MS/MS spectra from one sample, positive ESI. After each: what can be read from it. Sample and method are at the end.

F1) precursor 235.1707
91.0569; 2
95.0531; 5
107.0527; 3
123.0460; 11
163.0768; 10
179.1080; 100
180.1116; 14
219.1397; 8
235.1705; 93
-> [M+H]+ of C15H22O2, probably 3,5-Ditert-butyl-4-hydroxybenzaldehyde, CC(C)(C)c1cc(C=O)cc(C(C)(C)C)c1O. (p = 0.90). Retention time: 6.5 min.
Ranked candidates for C15H22O2 [M+H]+: 3,5-Ditert-butyl-4-hydroxybenzaldehyde, CC(C)(C)c1cc(C=O)cc(C(C)(C)C)c1O (0.90); 3,5-Di-tert-butylsalicylaldehyde, CC(C)(C)c1cc(C=O)c(O)c(C(C)(C)C)c1 (0.05); other (0.05)
Peak formulas, by exact mass: 123.0460 C7H7O2+; 163.0768 C10H11O2+; 179.1080 C11H15O2+ (piece *c1cc(C=O)cc(C(C)(C)C)c1O); 219.1397 C14H19O2+; 235.1705 precursor

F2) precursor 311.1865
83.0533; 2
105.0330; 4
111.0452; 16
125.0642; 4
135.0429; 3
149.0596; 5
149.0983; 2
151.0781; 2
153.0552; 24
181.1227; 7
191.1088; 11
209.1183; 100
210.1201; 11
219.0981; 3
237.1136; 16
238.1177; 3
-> Likely formula C17H26O5 ([M+H]+, ion C17H27O5+). (p = 0.90). Retention time: 5.4 min.
Peak formulas, by exact mass: 111.0452 C6H7O2+; 149.0596 C9H9O2+; 153.0552 C8H9O3+; 181.1227 C11H17O2+; 191.1088 C12H15O2+; 209.1183 C12H17O3+; 237.1136 C13H17O4+

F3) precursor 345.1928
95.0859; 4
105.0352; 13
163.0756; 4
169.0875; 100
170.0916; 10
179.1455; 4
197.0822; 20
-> Tentative composition C17H29O7+. (p = 0.66). Retention time: 5.3 min.
Peak formulas, by exact mass: 105.0352 C7H5O+; 169.0875 C9H13O3+; 197.0822 C10H13O4+

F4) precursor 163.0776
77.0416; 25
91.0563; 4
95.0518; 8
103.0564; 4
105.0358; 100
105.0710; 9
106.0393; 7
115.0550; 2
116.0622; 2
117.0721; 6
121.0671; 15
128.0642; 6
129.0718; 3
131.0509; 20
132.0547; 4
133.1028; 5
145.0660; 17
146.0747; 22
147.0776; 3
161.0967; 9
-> Ion formula C10H11O2+; adduct and structure open. A better scan would help confirm this. Some main peaks are unassigned, so the spectrum may be mixed. Retention time: 6.7 min.

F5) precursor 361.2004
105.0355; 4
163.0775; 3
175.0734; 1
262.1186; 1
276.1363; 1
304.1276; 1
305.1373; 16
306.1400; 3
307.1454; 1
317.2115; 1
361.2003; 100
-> Tentative composition C19H30NaO5+. (p = 0.61). Retention time: 6.6 min.
Peak formulas, by exact mass: 105.0355 C7H5O+; 163.0775 C10H11O2+; 175.0734 C9H12NaO2+; 305.1373 C15H22NaO5+; 317.2115 C18H30NaO3+; 361.2003 precursor

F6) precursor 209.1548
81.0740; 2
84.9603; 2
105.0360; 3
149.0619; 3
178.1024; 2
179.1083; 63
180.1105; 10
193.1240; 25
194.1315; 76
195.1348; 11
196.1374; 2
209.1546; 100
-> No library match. Candidate ion formulas, none certain: C13H21O2+ 0.62. Assuming C13H21O2+: fragment formulas: 193.1240 C12H17O2+, 179.1083 C11H15O2+. Retention time: 5.3 min.

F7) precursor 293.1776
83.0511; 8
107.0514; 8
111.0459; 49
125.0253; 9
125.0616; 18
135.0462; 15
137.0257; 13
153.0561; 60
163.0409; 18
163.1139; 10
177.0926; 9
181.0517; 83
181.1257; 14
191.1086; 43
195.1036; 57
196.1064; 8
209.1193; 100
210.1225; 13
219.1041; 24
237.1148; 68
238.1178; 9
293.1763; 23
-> Likely formula C17H24O4 ([M+H]+, ion C17H25O4+). (p = 0.81). Retention time: 6.7 min.
Peak formulas, by exact mass: 83.0511 C5H7O+; 111.0459 C6H7O2+; 125.0253 C6H5O3+; 125.0616 C7H9O2+; 135.0462 C8H7O2+; 153.0561 C8H9O3+; 163.0409 C9H7O3+; 163.1139 C11H15O+; 177.0926 C11H13O2+; 181.0517 C9H9O4+; 191.1086 C12H15O2+; 195.1036 C11H15O3+; 209.1193 C12H17O3+; 219.1041 C13H15O3+; 237.1148 C13H17O4+; 293.1763 precursor

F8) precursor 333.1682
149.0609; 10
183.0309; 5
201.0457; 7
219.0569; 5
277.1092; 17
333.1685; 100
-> Ion formula C17H26NaO5+; adduct and structure open. This ion alone may not settle the call. Retention time: 5.4 min.

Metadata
Acquired on: maXis
Method: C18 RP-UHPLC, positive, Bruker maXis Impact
Run type: blank
Title: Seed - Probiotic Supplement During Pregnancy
